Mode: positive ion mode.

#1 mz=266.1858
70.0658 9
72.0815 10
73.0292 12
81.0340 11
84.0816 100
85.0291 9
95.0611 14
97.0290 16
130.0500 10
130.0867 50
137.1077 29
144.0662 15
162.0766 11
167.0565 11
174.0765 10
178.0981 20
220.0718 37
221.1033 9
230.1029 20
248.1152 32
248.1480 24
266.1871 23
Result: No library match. No confident formula. Low-mass fragments fit 137.1077 C8H13N2+, 130.0867 C6H12NO2+, 97.0290 C5H5O2+, 95.0611 C5H7N2+, 85.0291 C4H5O2+, 84.0816 C5H10N+, 81.0340 C5H5O+, 73.0292 C3H5O2+, 72.0815 C4H10N+, 70.0658 C4H8N+. Often a marker: 84.0816 (lysine or pipecolate immonium); isomers are possible. RT = 128 s

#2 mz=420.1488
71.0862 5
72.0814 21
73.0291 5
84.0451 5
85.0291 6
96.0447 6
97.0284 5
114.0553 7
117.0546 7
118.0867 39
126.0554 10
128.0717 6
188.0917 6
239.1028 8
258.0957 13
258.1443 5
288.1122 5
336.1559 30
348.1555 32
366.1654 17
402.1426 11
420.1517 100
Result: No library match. No confident formula. Mass differences fit C12H20O10 to 96.0447. Low-mass fragments fit 128.0717 C6H10NO2+, 126.0554 C6H8NO2+, 118.0867 C5H12NO2+, 117.0546 C5H9O3+, 114.0553 C5H8NO2+, 97.0284 C5H5O2+, 96.0447 C5H6NO+, 85.0291 C4H5O2+, 84.0451 C4H6NO+, 73.0291 C3H5O2+, 72.0814 C4H10N+, 71.0862 C5H11+. RT = 128 s

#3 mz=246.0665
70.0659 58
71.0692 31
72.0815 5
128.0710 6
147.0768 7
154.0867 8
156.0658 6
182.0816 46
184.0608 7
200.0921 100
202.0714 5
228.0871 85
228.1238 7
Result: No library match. No confident formula. Low-mass fragments fit 154.0867 C8H12NO2+, 70.0659 C4H8N+. Often a marker: 70.0659 (proline immonium); isomers are possible. RT = 128 s

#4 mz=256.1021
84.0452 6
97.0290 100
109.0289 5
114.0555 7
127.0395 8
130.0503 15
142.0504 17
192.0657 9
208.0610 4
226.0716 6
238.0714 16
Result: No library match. Ranked ion formulas (unconfirmed): C8H18NO8+ (67% of fragment height). Low-mass fragments fit 142.0504 C6H8NO3+, 130.0503 C5H8NO3+, 127.0395 C6H7O3+, 114.0555 C5H8NO2+, 97.0290 C5H5O2+, 84.0452 C4H6NO+. RT = 128 s

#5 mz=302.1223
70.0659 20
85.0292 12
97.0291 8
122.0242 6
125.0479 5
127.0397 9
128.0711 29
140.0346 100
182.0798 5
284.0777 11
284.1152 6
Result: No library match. Ranked ion formulas (unconfirmed): C13H20NO7+ (81% of fragment height). If right, neutral C13H19NO7, [M+H]+. Under C13H20NO7+: fragments: 284.1152 C13H18NO6+, 140.0346 C6H6NO3+, 128.0711 C6H10NO2+, 127.0397 C6H7O3+, 122.0242 C6H4NO2+, 97.0291 C5H5O2+, 85.0292 C4H5O2+, 70.0659 C4H8N+. RT = 128 s

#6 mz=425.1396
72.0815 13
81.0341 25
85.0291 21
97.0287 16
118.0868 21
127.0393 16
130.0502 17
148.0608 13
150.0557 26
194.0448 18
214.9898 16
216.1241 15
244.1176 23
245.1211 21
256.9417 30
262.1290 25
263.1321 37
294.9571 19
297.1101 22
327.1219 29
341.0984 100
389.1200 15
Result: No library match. No confident formula. Mass differences fit 2 H2O to 389.1200. Low-mass fragments fit 130.0502 C5H8NO3+, 127.0393 C6H7O3+, 118.0868 C5H12NO2+, 97.0287 C5H5O2+, 85.0291 C4H5O2+, 81.0341 C5H5O+, 72.0815 C4H10N+. RT = 129 s

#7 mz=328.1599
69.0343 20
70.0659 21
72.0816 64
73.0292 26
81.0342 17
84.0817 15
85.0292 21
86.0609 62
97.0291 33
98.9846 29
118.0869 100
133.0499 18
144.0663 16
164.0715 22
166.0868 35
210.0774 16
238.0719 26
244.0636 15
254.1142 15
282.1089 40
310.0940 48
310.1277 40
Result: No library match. Ranked ion formulas (unconfirmed): C12H26NO9+ (75% of fragment height). Under C12H26NO9+: fragment formulas: 210.0774 C10H12NO4+, 166.0868 C9H12NO2+, 164.0715 C9H10NO2+, 133.0499 C5H9O4+, 97.0291 C5H5O2+, 85.0292 C4H5O2+, 81.0342 C5H5O+, 73.0292 C3H5O2+, 69.0343 C4H5O+. RT = 129 s

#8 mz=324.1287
81.0343 25 C5H5O+
85.0291 17 C4H5O2+
97.0291 100 C5H5O2+
102.0555 9 C4H8NO2+
110.0721 13
120.0663 18 C4H10NO3+
127.0392 11 C6H7O3+
144.0660 9 C6H10NO3+
145.0498 9 C6H9O4+
156.0778 9
162.0763 9 C6H12NO4+
198.0765 15 C9H12NO4+
200.0924 9 C9H14NO4+
210.0770 10 C10H12NO4+
221.1036 15 C9H17O6+
228.0875 14 C10H14NO5+ (C2H8O4 lost)
249.0991 10
260.1128 9
279.1096 31 C11H19O8+ (CH3NO lost)
288.1084 21 C12H18NO7+ (2 H2O lost)
306.1196 30 C12H20NO8+ (H2O lost)
324.1324 22 C12H22NO9+ (precursor)
Result: Ion C12H22NO9+, likely [M+H]+ of C12H21NO9; structure open. RT = 129 s

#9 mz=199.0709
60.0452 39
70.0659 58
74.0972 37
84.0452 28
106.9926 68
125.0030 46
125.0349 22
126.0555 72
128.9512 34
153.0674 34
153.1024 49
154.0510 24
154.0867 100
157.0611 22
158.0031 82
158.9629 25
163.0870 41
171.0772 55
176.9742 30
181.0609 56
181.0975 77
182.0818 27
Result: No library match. No confident formula. Mass differences fit H2O to 181.0609, CO to 171.0772, CH3NO to 154.0510, CH2O2 to 153.0674. Low-mass fragments fit 171.0772 C7H11N2O3+, 157.0611 C6H9N2O3+, 154.0510 C7H8NO3+, 126.0555 C6H8NO2+, 125.0349 C5H5N2O2+, 84.0452 C4H6NO+, 74.0972 C4H12N+, 70.0659 C4H8N+, 60.0452 C2H6NO+. Often a marker: 84.0452 (glutamate or glutamine fragment), 70.0659 (proline immonium); isomers are possible. RT = 130 s

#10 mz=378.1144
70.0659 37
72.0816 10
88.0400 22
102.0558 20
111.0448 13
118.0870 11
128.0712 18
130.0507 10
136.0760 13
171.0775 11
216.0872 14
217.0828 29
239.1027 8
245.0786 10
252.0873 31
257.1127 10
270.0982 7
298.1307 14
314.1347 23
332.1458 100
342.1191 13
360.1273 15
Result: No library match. No confident formula. Low-mass fragments fit 171.0775 C7H11N2O3+, 136.0760 C8H10NO+, 130.0507 C5H8NO3+, 128.0712 C6H10NO2+, 118.0870 C5H12NO2+, 111.0448 C6H7O2+, 102.0558 C4H8NO2+, 88.0400 C3H6NO2+, 72.0816 C4H10N+, 70.0659 C4H8N+. Often a marker: 70.0659 (proline immonium); isomers are possible. RT = 130 s

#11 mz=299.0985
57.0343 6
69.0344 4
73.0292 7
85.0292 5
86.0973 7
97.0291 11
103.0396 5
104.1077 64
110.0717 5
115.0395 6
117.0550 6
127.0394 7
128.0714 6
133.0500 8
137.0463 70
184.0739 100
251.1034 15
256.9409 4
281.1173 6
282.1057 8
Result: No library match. Ranked ion formulas (unconfirmed): C11H15N4O6+ (84% of fragment height). If right, neutral C11H14N4O6, [M+H]+. Under C11H15N4O6+: fragment formulas: 137.0463 C5H5N4O+, 133.0500 C5H9O4+, 128.0714 C6H10NO2+, 127.0394 C6H7O3+, 117.0550 C5H9O3+, 115.0395 C5H7O3+, 110.0717 C5H8N3+, 103.0396 C4H7O3+, 97.0291 C5H5O2+, 86.0973 C5H12N+, 85.0292 C4H5O2+, 73.0292 C3H5O2+, 69.0344 C4H5O+, 57.0343 C3H5O+. Mass differences fit C6H10O5 to 137.0463. RT = 130 s

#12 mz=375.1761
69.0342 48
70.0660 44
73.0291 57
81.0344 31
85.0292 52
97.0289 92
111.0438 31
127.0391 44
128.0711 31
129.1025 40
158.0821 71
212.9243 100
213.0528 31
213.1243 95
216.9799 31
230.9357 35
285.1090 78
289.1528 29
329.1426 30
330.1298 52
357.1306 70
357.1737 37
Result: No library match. No confident formula. Mass differences fit C6H10O5 to 213.1243. Low-mass fragments fit 158.0821 C7H12NO3+, 129.1025 C6H13N2O+, 128.0711 C6H10NO2+, 127.0391 C6H7O3+, 97.0289 C5H5O2+, 85.0292 C4H5O2+, 81.0344 C5H5O+, 73.0291 C3H5O2+, 70.0660 C4H8N+, 69.0342 C4H5O+. Often a marker: 70.0660 (proline immonium); isomers are possible. RT = 130 s

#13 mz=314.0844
152.0325 3 C5H7NNaO3+
185.0429 2 C6H10NaO5+
194.0426 3 C7H9NNaO4+
224.0541 4 C8H11NNaO5+ (C3H6O3 lost)
278.0651 2
296.0752 30 C11H15NNaO7+ (H2O lost)
314.0855 100 C11H17NNaO8+ (precursor)
Result: Tentatively N-Fructosyl pyroglutamate, O=C(O)C1CCC(=O)N1CC1(O)OC(CO)C(O)C1O or a related isomer (C11H17NO8, [M+Na]+). RT = 130 s.
Candidates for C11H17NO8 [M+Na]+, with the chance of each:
  N-Fructosyl pyroglutamate, O=C(O)C1CCC(=O)N1CC1(O)OC(CO)C(O)C1O (18%)
  O=C(O)C1CCC(=O)N1CC1(O)OCC(O)C(O)C1O (9%)
  not listed (73%)

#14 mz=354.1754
69.0341 5 C4H5O+
72.0816 51 C4H10N+
73.0290 7 C3H5O2+
81.0339 7 C5H5O+
85.0291 6 C4H5O2+
97.0290 6 C5H5O2+
118.0868 100 C5H12NO2+
168.0659 7 C8H10NO3+
174.0767 5 C7H12NO4+
186.0764 15 C8H12NO4+
204.0870 23 C8H14NO5+
210.0778 9
213.0529 6
222.0991 5 C8H16NO6+
238.0715 6 C11H12NO5+
240.0872 7 C11H14NO5+
243.0625 8
258.0977 8 C11H16NO6+ (C3H12O3 lost)
271.0818 5
300.1083 7
318.1194 13
336.1297 27
Result: Ion formula probably C14H28NO9+. RT = 131 s

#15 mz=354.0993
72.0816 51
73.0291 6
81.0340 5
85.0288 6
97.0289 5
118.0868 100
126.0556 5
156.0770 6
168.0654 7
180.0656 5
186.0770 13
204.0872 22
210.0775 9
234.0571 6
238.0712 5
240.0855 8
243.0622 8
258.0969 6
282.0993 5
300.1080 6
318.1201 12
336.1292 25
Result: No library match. No confident formula. Low-mass fragments fit 118.0868 C5H12NO2+, 97.0289 C5H5O2+, 85.0288 C4H5O2+, 81.0340 C5H5O+, 73.0291 C3H5O2+, 72.0816 C4H10N+. RT = 131 s

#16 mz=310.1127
72.0817 15 C4H10N+
73.0291 13 C3H5O2+
81.0343 31 C5H5O+
85.0290 11 C4H5O2+
85.0654 12 C5H9O+
97.0288 12 C5H5O2+
106.0506 18 C3H8NO3+
118.0868 23 C5H12NO2+
130.0866 37 C6H12NO2+
148.0972 26 C6H14NO3+
156.0660 15 C7H10NO3+
160.0967 14 C7H14NO3+
162.0767 18 C6H12NO4+
186.0769 14 C8H12NO4+
196.0607 11 C9H10NO4+
214.0719 15 C9H12NO5+ (C2H8O4 lost)
226.1083 36
246.0981 12 C10H16NO6+ (CH2O2 + H2O lost)
246.1342 13
256.1183 11
274.1287 85
292.1404 100
Result: Ion C11H20NO9+, likely [M+H]+ of C11H19NO9; structure open. RT = 131 s

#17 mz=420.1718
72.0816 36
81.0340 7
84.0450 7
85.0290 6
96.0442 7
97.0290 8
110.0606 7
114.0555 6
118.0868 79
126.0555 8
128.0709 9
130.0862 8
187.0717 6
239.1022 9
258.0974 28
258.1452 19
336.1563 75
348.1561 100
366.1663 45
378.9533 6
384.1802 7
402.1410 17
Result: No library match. No confident formula. Low-mass fragments fit 128.0709 C6H10NO2+, 126.0555 C6H8NO2+, 118.0868 C5H12NO2+, 114.0555 C5H8NO2+, 110.0606 C6H8NO+, 97.0290 C5H5O2+, 85.0290 C4H5O2+, 84.0450 C4H6NO+, 81.0340 C5H5O+, 72.0816 C4H10N+. RT = 131 s

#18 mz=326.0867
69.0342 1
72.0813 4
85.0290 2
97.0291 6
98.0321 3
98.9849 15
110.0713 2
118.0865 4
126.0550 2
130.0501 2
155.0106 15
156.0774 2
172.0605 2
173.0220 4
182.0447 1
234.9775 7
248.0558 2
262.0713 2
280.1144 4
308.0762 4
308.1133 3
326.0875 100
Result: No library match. No confident formula. Mass differences fit CH2O2 + H2O to 262.0713. Low-mass fragments fit 156.0774 C6H10N3O2+, 130.0501 C5H8NO3+, 118.0865 C5H12NO2+, 110.0713 C5H8N3+, 97.0291 C5H5O2+, 85.0290 C4H5O2+, 72.0813 C4H10N+, 69.0342 C4H5O+. RT = 131 s

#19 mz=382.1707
72.0815 13 C4H10N+
81.0341 14 C5H5O+
97.0290 19 C5H5O2+
98.9847 13
109.0287 17 C6H5O2+
118.0869 32 C5H12NO2+
127.0395 12 C6H7O3+
155.0112 27
214.1085 13 C10H16NO4+
221.1051 22 C12H15NO3+•
232.0821 13 C9H14NO6+
232.1195 22 C10H18NO5+
238.9306 15
249.0989 19 C10H17O7+
250.0936 37 C9H16NO7+
250.1286 14
256.9412 45
260.0776 31
280.9415 13
346.1525 41
364.1631 100 C15H26NO9+ (H2O lost)
382.1755 27 C15H28NO10+ (precursor)
Result: Ion formula probably C15H28NO10+. RT = 131 s

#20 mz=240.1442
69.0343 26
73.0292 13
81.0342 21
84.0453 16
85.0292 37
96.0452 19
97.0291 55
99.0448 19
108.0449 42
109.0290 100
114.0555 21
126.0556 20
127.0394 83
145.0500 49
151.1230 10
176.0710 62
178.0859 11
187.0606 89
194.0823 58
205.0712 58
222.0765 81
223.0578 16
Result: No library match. No confident formula. Low-mass fragments fit 108.0449 C6H6NO+, 96.0452 C5H6NO+, 84.0453 C4H6NO+, 81.0342 C5H5O+, 69.0343 C4H5O+. Often a marker: 84.0453 (glutamate or glutamine fragment); isomers are possible. RT = 132 s

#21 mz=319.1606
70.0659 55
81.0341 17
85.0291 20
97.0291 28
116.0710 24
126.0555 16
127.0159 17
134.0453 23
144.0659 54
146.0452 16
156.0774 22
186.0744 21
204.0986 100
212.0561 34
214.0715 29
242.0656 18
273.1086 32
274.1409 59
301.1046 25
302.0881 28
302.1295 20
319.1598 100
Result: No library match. Ranked ion formulas (unconfirmed): C12H23N4O6+ (75% of fragment height). If right, neutral C12H22N4O6, [M+H]+. Under C12H23N4O6+: assigned ions: 274.1409 C11H20N3O5+, 273.1086 C11H17N2O6+, 214.0715 C9H12NO5+, 212.0561 C9H10NO5+, 204.0986 C7H14N3O4+, 156.0774 C6H10N3O2+, 146.0452 C5H8NO4+, 144.0659 C6H10NO3+, 134.0453 C4H8NO4+, 126.0555 C6H8NO2+, 116.0710 C5H10NO2+, 97.0291 C5H5O2+, 85.0291 C4H5O2+, 81.0341 C5H5O+, 70.0659 C4H8N+. Mass differences fit CH3NO to 274.1409. RT = 132 s

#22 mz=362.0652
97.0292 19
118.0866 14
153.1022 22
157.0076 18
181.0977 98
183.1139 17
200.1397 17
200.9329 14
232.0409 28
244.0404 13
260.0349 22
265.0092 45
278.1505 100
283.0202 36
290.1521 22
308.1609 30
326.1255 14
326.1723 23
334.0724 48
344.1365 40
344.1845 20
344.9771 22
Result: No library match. No confident formula. Mass differences fit CO to 334.0724. Low-mass fragments fit 118.0866 C5H12NO2+, 97.0292 C5H5O2+. RT = 132 s

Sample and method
Source given for the study: cereal vinegar sediment (food)
Acquired on: Q Exactive HF-X
Material: cereal vinegar sediment
Extract: 80% methanol
Method: positive mode, HSS T3, Q Exactive HF-X
Study: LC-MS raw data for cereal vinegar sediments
Tags: cereal vinegar sediment, LC-MS
Repository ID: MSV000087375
